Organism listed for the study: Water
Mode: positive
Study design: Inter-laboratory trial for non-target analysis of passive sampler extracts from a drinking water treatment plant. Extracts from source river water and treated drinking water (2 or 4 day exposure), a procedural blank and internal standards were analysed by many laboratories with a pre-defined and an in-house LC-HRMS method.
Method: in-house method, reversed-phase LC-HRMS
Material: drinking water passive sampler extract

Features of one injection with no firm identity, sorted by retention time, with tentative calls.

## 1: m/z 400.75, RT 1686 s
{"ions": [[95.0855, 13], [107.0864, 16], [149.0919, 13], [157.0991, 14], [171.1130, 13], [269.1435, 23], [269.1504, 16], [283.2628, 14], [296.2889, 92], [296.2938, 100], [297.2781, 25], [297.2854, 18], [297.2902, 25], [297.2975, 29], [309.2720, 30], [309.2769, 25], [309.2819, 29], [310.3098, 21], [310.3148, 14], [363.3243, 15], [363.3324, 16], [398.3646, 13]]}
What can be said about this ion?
Small ions: 171.1130 C8H15N2O2+, 149.0919 C5H13N2O3+, 95.0855 C7H11+. No confident formula. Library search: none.

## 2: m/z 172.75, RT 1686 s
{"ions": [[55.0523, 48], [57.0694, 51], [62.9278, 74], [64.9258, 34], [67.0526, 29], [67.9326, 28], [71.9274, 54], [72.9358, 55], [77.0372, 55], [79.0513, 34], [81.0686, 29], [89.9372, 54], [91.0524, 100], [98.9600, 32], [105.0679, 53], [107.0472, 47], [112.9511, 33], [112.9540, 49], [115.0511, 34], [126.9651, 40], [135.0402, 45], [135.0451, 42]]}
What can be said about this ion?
No confident formula. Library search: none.

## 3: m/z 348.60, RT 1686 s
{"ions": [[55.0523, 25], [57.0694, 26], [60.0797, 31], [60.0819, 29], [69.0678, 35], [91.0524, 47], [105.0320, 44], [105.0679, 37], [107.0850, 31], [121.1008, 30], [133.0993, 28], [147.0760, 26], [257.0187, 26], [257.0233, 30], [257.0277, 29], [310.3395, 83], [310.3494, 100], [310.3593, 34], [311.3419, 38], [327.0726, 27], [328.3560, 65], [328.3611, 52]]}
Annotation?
No confident formula. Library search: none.

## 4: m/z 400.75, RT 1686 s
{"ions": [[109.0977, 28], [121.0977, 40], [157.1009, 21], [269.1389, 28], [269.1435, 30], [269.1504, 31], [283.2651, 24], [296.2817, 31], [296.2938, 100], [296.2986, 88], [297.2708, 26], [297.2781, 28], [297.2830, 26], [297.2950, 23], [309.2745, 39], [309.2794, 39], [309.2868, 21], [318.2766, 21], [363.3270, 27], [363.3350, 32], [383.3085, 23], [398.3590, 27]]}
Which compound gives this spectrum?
Small ions: 121.0977 C4H13N2O2+. No confident formula. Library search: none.

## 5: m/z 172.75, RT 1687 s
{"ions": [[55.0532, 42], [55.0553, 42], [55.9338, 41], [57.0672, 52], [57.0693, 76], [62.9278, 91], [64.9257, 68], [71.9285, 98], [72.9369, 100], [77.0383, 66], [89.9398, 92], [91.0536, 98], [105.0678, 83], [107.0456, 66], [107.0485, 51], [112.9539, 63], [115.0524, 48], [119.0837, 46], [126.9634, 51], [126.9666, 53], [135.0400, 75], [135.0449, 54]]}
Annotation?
No confident formula. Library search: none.

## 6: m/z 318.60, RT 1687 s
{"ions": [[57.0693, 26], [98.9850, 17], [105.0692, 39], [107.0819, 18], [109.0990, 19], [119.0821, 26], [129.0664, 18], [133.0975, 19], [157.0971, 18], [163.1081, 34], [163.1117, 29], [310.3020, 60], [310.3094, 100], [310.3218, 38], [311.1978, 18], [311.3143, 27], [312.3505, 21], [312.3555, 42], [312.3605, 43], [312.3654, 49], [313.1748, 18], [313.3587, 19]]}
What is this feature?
Small ions: 107.0819 C3H11N2O2+. No confident formula. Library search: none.

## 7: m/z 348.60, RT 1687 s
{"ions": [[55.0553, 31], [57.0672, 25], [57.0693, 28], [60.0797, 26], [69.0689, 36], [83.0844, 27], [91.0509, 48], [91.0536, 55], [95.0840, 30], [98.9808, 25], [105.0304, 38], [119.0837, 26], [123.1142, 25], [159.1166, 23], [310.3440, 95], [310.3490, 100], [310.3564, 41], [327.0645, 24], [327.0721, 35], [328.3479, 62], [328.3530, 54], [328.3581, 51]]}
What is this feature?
No confident formula. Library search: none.

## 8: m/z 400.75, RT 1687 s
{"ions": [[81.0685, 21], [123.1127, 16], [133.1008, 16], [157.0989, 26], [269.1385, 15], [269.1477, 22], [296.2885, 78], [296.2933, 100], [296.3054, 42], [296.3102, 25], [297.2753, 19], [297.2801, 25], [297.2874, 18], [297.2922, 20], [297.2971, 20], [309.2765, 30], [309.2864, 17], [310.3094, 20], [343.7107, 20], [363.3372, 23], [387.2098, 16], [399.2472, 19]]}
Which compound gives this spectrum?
No confident formula. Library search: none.
